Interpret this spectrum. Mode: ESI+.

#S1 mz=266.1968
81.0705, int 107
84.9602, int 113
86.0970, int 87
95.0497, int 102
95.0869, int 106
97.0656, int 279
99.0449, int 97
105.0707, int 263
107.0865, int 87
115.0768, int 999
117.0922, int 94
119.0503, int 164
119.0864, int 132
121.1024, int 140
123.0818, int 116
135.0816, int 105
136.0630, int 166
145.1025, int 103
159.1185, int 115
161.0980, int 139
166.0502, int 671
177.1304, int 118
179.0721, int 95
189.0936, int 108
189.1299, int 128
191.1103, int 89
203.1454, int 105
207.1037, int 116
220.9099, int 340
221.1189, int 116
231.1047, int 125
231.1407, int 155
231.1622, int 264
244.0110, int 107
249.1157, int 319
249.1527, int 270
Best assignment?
Low-mass fragments fit 86.0970 C5H12N+. Retention 2.3 min.

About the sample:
Species: Zea mays
Acquired on: Q-Exactive
Preparation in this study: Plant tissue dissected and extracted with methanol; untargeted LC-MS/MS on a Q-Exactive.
Material: corn plant tissue
Extract: methanol
Treatment: untreated control
Project: Corn-Bacillus Interaction V
Tags: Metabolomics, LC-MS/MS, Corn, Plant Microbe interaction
